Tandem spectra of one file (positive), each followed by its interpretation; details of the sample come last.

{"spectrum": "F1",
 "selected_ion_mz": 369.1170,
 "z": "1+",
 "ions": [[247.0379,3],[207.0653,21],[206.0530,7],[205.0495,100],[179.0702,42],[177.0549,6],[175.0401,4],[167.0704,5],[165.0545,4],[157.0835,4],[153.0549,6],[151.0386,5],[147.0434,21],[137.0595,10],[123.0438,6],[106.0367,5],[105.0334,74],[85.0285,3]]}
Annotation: Ion formula probably C17H21O9+. Another ion of the same compound would help confirm this. Estimated probability 0.80. RT 8.5 min.
Annotated peaks: m/z 207.0653 C11H11O4+; m/z 205.0495 C11H9O4+; m/z 179.0702 C10H11O3+; m/z 177.0549 C10H9O3+; m/z 167.0704 C9H11O3+; m/z 165.0545 C9H9O3+; m/z 153.0549 C8H9O3+; m/z 151.0386 C8H7O3+; m/z 147.0434 C9H7O2+; m/z 137.0595 C8H9O2+; m/z 123.0438 C7H7O2+; m/z 105.0334 C7H5O+

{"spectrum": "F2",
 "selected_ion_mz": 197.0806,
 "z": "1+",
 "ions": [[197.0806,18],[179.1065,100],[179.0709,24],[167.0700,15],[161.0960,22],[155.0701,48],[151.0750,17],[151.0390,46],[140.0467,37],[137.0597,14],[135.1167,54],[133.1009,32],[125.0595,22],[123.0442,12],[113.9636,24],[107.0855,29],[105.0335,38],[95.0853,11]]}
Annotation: Ion C10H13O4+, likely [M+H]+ of C10H12O4; structure open. Estimated probability 0.92. RT 8.7 min.
Annotated peaks: m/z 197.0806 precursor; m/z 179.0709 C10H11O3+; m/z 167.0700 C9H11O3+; m/z 155.0701 C8H11O3+; m/z 151.0750 C9H11O2+; m/z 151.0390 C8H7O3+; m/z 137.0597 C8H9O2+; m/z 125.0595 C7H9O2+; m/z 123.0442 C7H7O2+; m/z 107.0855 C8H11+; m/z 105.0335 C7H5O+; m/z 95.0853 C7H11+
Candidates for C10H12O4 [M+H]+, with the chance of each: 3',5'-Dimethoxy-4'-hydroxyacetophenone, COc1cc(C(C)=O)cc(OC)c1O: 14%; 1-(3-hydroxy-4,5-dimethoxyphenyl)ethanone, COc1cc(C(C)=O)cc(O)c1OC: 4%; other: 82%

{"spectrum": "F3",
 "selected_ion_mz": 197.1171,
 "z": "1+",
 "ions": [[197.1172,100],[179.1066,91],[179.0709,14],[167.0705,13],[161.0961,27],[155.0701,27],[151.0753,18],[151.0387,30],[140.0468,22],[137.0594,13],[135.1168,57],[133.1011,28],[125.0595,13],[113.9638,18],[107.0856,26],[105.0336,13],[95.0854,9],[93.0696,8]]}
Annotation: Ion formula probably C11H17O3+. Estimated probability 0.83. RT 8.7 min.
Annotated peaks: m/z 197.1172 precursor; m/z 179.1066 C11H15O2+; m/z 167.0705 C9H11O3+; m/z 161.0961 C11H13O+; m/z 155.0701 C8H11O3+; m/z 151.0753 C9H11O2+; m/z 137.0594 C8H9O2+; m/z 135.1168 C10H15+; m/z 133.1011 C10H13+; m/z 125.0595 C7H9O2+; m/z 107.0856 C8H11+; m/z 105.0336 C7H5O+; m/z 95.0854 C7H11+; m/z 93.0696 C7H9+

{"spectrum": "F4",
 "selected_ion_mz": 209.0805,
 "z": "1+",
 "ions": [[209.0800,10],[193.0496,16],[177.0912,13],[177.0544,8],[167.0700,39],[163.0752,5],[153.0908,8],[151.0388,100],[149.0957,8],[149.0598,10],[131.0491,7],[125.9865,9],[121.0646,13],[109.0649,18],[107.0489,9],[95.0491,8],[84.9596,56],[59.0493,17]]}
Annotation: Ion C11H13O4+, likely [M+H]+ of C11H12O4; structure open. Estimated probability 0.72. RT 8.9 min.
Annotated peaks: m/z 209.0800 precursor; m/z 193.0496 C10H9O4+; m/z 177.0544 C10H9O3+; m/z 167.0700 C9H11O3+; m/z 163.0752 C10H11O2+; m/z 153.0908 C9H13O2+; m/z 151.0388 C8H7O3+; m/z 149.0598 C9H9O2+; m/z 131.0491 C9H7O+; m/z 121.0646 C8H9O+; m/z 109.0649 C7H9O+; m/z 107.0489 C7H7O+; m/z 95.0491 C6H7O+; m/z 59.0493 C3H7O+

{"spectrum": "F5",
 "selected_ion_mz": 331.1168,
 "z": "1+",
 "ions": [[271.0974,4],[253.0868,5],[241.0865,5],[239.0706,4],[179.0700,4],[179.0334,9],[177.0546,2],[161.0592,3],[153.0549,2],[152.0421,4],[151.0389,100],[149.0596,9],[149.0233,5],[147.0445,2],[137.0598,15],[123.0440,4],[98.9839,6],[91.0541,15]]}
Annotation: Ion C18H19O6+, likely [M+H]+ of C18H18O6; structure open. Estimated probability 0.81. RT 8.6 min.
Annotated peaks: m/z 253.0868 C16H13O3+; m/z 241.0865 C15H13O3+; m/z 239.0706 C15H11O3+; m/z 179.0334 C9H7O4+; m/z 151.0389 C8H7O3+; m/z 149.0596 C9H9O2+; m/z 149.0233 C8H5O3+; m/z 137.0598 C8H9O2+; m/z 91.0541 C7H7+

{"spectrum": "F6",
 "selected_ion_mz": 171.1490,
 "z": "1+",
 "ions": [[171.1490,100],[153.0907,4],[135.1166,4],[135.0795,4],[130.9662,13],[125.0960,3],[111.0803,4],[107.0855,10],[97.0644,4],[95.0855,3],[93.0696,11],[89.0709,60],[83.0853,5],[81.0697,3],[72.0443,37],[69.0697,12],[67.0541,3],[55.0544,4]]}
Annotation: Tentatively 3-Cyclohexyl-1,1-dimethylurea, CN(C)C(=O)NC1CCCCC1 or a related isomer (C9H18N2O, [M+H]+). Estimated probability 0.54. RT 8.6 min.
Annotated peaks: m/z 171.1490 precursor; m/z 125.0960 C8H13O+; m/z 111.0803 C7H11O+; m/z 107.0855 C8H11+; m/z 97.0644 C6H9O+; m/z 95.0855 C7H11+; m/z 93.0696 C7H9+; m/z 89.0709 C3H9N2O+; m/z 83.0853 C6H11+; m/z 81.0697 C6H9+; m/z 72.0443 C3H6NO+; m/z 69.0697 C5H9+; m/z 67.0541 C5H7+; m/z 55.0544 C4H7+
Candidates for C9H18N2O [M+H]+, with the chance of each: 3-Cyclohexyl-1,1-dimethylurea, CN(C)C(=O)NC1CCCCC1: 35%; other: 65%

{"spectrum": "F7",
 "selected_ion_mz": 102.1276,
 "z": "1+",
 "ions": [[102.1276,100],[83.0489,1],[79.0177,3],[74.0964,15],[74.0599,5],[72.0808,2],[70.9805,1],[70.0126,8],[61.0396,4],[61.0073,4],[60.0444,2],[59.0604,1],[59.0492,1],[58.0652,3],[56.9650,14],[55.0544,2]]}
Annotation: [M+H]+ of C6H15N; best candidate, uncertain: Triethylamine, CCN(CC)CC. RT 8.5 min.

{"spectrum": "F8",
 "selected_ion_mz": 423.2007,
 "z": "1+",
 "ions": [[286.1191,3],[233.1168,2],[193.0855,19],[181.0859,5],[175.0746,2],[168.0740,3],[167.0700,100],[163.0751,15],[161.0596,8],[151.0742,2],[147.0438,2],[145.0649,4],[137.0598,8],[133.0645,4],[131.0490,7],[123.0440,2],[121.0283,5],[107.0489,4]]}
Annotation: [M+H]+ of C22H30O8; best candidate, uncertain: 5,5'-Dimethoxysecoisolariciresinol, COc1cc(CC(CO)C(CO)Cc2cc(OC)c(O)c(OC)c2)cc(OC)c1O. Likely class: Dibenzylbutane lignans. Estimated probability 0.55. RT 9.0 min.
Annotated peaks: m/z 193.0855 C11H13O3+; m/z 181.0859 C10H13O3+; m/z 167.0700 C9H11O3+; m/z 163.0751 C10H11O2+; m/z 161.0596 C10H9O2+; m/z 137.0598 C8H9O2+; m/z 131.0490 C9H7O+; m/z 121.0283 C7H5O2+; m/z 107.0489 C7H7O+
Candidates for C22H30O8 [M+H]+, with the chance of each: 5,5'-Dimethoxysecoisolariciresinol, COc1cc(CC(CO)C(CO)Cc2cc(OC)c(O)c(OC)c2)cc(OC)c1O: 55%; COc1cc(CC(O)C(O)CC(O)CCc2cc(OC)c(O)c(OC)c2)ccc1O: 4%; other: 41%

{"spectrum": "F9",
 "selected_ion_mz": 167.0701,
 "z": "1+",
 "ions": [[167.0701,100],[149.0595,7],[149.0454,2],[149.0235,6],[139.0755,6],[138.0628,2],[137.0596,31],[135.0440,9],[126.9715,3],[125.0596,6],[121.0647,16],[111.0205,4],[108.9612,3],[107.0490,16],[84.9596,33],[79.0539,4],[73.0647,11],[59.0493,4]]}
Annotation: Ion C9H11O3+, likely [M+H]+ of C9H10O3; structure open. Estimated probability 0.75. RT 8.7 min.
Annotated peaks: m/z 167.0701 precursor; m/z 149.0595 C9H9O2+; m/z 139.0755 C8H11O2+; m/z 137.0596 C8H9O2+; m/z 135.0440 C8H7O2+; m/z 125.0596 C7H9O2+; m/z 121.0647 C8H9O+; m/z 107.0490 C7H7O+; m/z 79.0539 C6H7+; m/z 59.0493 C3H7O+

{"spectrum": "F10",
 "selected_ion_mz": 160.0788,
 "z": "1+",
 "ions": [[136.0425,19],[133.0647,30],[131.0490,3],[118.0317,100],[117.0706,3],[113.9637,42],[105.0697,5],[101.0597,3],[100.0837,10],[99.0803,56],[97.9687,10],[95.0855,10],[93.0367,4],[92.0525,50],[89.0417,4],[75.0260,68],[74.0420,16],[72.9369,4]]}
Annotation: Ion formula probably C7H14NOS+. Estimated probability 0.57. RT 8.6 min.
Annotated peaks: m/z 118.0317 C4H8NOS+; m/z 99.0803 C6H11O+; m/z 95.0855 C7H11+; m/z 92.0525 C3H10NS+; m/z 75.0260 C3H7S+

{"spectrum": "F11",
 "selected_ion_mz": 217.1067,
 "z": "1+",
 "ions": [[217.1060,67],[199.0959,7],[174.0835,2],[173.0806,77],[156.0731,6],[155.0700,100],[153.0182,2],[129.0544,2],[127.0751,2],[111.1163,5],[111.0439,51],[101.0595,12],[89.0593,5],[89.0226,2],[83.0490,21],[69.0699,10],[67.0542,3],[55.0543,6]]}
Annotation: [M+H]+ of C10H16O5; best candidate, uncertain: Lactone G (AA-DEG), O=C1CCCCC(=O)OCCOCCO1. Estimated probability 0.61. RT 8.9 min.
Annotated peaks: m/z 217.1060 precursor; m/z 199.0959 C10H15O4+; m/z 173.0806 C8H13O4+; m/z 155.0700 C8H11O3+; m/z 111.1163 C8H15+; m/z 111.0439 C6H7O2+; m/z 101.0595 C5H9O2+; m/z 89.0593 C4H9O2+; m/z 83.0490 C5H7O+; m/z 69.0699 C5H9+; m/z 55.0543 C4H7+
Candidates for C10H16O5 [M+H]+, with the chance of each: Lactone G (AA-DEG), O=C1CCCCC(=O)OCCOCCO1: 61%; other: 39%

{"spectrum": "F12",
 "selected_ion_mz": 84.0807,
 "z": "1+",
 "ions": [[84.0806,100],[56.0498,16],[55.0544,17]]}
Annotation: Ion C5H10N+, likely [M+H]+ of C5H9N; structure open. Estimated probability 0.81. RT 8.6 min.
Annotated peaks: m/z 84.0806 precursor; m/z 56.0498 C3H6N+; m/z 55.0544 C4H7+
Candidates for C5H9N [M+H]+, with the chance of each: 1,2,3,6-Tetrahydropyridine, C1=CCNCC1: 14%; 2-methyl-1-pyrroline, CC1=NCCC1: 3%; other: 83%

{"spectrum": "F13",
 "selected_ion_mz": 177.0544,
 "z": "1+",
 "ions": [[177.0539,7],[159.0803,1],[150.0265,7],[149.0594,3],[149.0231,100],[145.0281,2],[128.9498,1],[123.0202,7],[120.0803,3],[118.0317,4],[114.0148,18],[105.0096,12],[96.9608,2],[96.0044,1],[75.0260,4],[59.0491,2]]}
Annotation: Ion formula probably C10H9O3+. Estimated probability 0.66. RT 9.0 min.
Annotated peaks: m/z 177.0539 precursor; m/z 149.0231 C8H5O3+
Candidates, with the chance of each: 4-methoxy-3-methylidene-1-benzofuran-2-one, C=C1C(=O)Oc2cccc(OC)c21 as [M+H]+: 14%; 2-ethoxybicyclo[4.2.0]octa-1(6),2,4-triene-7,8-dione, CCOc1cccc2c(=O)c(=O)c12 as [M+H]+: 5%; Monoethyl phthalate, CCOC(=O)c1ccccc1C(=O)O as [M+H-H2O]+: 4%; other: 77%

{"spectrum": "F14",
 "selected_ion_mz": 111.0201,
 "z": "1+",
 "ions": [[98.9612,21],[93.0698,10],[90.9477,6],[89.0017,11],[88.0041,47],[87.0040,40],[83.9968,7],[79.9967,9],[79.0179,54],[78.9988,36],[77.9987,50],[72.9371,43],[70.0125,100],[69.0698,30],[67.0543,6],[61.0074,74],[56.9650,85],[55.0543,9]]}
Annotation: No annotation. RT 8.8 min.

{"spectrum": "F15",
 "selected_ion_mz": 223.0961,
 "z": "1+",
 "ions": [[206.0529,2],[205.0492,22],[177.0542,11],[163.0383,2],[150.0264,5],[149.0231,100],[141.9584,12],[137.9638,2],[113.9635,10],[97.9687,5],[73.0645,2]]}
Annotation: [M+H]+ of C12H14O4; best candidate, uncertain: Diethyl phthalate, CCOC(=O)c1ccccc1C(=O)OCC. Likely class: Benzene and substituted derivatives. Estimated probability 0.57. RT 8.9 min.
Annotated peaks: m/z 177.0542 C10H9O3+; m/z 149.0231 C8H5O3+
Candidates for C12H14O4 [M+H]+, with the chance of each: Diethyl phthalate, CCOC(=O)c1ccccc1C(=O)OCC: 57%; other: 43%

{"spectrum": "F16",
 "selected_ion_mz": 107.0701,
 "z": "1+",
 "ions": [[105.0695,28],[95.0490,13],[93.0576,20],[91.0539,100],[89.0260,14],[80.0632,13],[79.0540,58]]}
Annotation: The ion is C4H11O3+. RT 8.9 min.

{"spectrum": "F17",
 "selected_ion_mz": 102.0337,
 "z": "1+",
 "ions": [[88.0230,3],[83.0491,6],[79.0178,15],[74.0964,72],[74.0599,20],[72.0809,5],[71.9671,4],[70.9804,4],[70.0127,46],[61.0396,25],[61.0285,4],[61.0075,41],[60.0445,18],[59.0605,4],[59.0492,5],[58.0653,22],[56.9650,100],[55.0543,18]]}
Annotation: No annotation. RT 8.8 min.

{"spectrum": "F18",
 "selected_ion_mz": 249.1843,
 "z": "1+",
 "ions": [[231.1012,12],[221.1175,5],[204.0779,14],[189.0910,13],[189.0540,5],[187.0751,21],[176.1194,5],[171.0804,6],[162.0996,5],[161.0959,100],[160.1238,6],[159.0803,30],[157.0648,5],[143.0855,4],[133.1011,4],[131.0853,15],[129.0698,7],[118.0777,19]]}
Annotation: Ion C16H25O2+, likely [M+H]+ of C16H24O2; structure open. This scan alone may not settle the call. Estimated probability 0.77. RT 8.6 min.
Annotated peaks: m/z 161.0959 C11H13O+; m/z 133.1011 C10H13+; m/z 131.0853 C10H11+; m/z 129.0698 C10H9+

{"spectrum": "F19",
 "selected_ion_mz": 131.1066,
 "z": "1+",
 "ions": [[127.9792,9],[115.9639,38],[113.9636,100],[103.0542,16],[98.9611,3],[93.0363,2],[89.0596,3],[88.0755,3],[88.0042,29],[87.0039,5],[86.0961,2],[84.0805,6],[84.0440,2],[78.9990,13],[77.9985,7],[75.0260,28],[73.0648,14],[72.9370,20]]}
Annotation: Ion C7H15O2+, likely [M+H]+ of C7H14O2; structure open. Much of the strong signal is not assigned to this ion. RT 8.7 min.

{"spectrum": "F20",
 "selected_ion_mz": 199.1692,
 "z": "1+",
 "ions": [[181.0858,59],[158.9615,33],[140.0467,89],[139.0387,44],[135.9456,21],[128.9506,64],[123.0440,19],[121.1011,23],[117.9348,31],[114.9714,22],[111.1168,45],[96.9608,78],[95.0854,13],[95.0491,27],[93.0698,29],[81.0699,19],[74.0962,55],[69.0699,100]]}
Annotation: Ion C12H23O2+, likely [M+H]+ of C12H22O2; structure open. Much of the strong signal is not assigned to this ion. RT 9.0 min.

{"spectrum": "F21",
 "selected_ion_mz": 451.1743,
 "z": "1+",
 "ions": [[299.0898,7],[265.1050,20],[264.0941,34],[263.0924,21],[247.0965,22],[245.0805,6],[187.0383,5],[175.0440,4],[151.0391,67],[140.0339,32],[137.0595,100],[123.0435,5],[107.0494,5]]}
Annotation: Ion C26H27O7+, likely [M+H]+ of C26H26O7; structure open. This scan alone may not settle the call. Estimated probability 0.78. RT 9.0 min.
Annotated peaks: m/z 299.0898 C17H15O5+; m/z 265.1050 C14H17O5+; m/z 263.0924 C14H15O5+; m/z 247.0965 C14H15O4+; m/z 245.0805 C14H13O4+; m/z 187.0383 C11H7O3+; m/z 151.0391 C8H7O3+; m/z 137.0595 C8H9O2+; m/z 123.0435 C7H7O2+; m/z 107.0494 C7H7O+
Candidates for C26H26O7 [M+H]+, with the chance of each: COc1cc(C2Oc3cc(OCCO)c4c(c3CC2O)CCc2cc(O)ccc2-4)ccc1O: 40%; other: 60%

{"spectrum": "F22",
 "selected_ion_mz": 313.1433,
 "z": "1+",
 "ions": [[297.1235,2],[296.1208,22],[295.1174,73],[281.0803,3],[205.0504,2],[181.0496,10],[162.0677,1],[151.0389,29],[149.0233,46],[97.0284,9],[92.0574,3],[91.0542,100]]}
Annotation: Tentatively Benzyl butyl phthalate, CCCCOC(=O)c1ccccc1C(=O)OCc1ccccc1 or a related isomer (C19H20O4, [M+H]+). Likely class: Benzene and substituted derivatives. Estimated probability 0.56. RT 8.6 min.
Annotated peaks: m/z 181.0496 C9H9O4+; m/z 151.0389 C8H7O3+; m/z 149.0233 C8H5O3+; m/z 97.0284 C5H5O2+; m/z 91.0542 C7H7+
Candidates for C19H20O4 [M+H]+, with the chance of each: Benzyl butyl phthalate, CCCCOC(=O)c1ccccc1C(=O)OCc1ccccc1: 56%; 4-O-benzyl 1-O-butyl benzene-1,4-dicarboxylate, CCCCOC(=O)c1ccc(C(=O)OCc2ccccc2)cc1: 4%; other: 40%

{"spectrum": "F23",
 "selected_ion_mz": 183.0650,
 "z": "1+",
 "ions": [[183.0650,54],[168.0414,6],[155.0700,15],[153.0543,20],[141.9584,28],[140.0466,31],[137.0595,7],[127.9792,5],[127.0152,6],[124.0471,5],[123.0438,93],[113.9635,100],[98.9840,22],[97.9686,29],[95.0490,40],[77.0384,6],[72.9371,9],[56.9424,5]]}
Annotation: Ion C9H11O4+, likely [M+H]+ of C9H10O4; structure open. Estimated probability 0.98. RT 8.9 min.
Annotated peaks: m/z 183.0650 precursor; m/z 155.0700 C8H11O3+; m/z 153.0543 C8H9O3+; m/z 137.0595 C8H9O2+; m/z 123.0438 C7H7O2+; m/z 95.0490 C6H7O+; m/z 77.0384 C6H5+
Candidates for C9H10O4 [M+H]+, with the chance of each: Syringaldehyde, COc1cc(C=O)cc(OC)c1O: 32%; other: 68%

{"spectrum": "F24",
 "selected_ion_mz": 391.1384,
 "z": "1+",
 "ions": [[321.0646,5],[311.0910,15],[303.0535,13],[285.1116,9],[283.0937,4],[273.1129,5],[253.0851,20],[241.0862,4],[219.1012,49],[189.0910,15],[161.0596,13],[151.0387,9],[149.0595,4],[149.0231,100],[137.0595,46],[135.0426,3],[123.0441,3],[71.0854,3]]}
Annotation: Ion C20H23O8+, likely [M+H]+ of C20H22O8; structure open. Estimated probability 0.83. RT 8.9 min.
Annotated peaks: m/z 311.0910 C18H15O5+; m/z 285.1116 C17H17O4+; m/z 273.1129 C16H17O4+; m/z 253.0851 C16H13O3+; m/z 241.0862 C15H13O3+; m/z 219.1012 C13H15O3+; m/z 189.0910 C12H13O2+; m/z 161.0596 C10H9O2+; m/z 151.0387 C8H7O3+; m/z 149.0595 C9H9O2+; m/z 149.0231 C8H5O3+; m/z 137.0595 C8H9O2+

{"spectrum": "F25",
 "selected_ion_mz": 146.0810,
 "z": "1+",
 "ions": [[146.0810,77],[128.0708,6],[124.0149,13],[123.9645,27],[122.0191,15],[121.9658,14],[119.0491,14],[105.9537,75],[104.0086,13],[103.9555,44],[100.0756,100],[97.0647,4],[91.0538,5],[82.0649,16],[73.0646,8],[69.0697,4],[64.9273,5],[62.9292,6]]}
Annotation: Ion C6H12NO3+, likely [M+H]+ of C6H11NO3; structure open. Much of the strong signal is not assigned to this ion. RT 8.7 min.

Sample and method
Organisms in the study include: Bacteria, Fungi
Mass spectrometer: Q Exactive Plus
Sample: material: wood shavings extract; method: reverse phase LC-MS/MS, Q Exactive Plus; extract: 50% methanol soak
Dataset: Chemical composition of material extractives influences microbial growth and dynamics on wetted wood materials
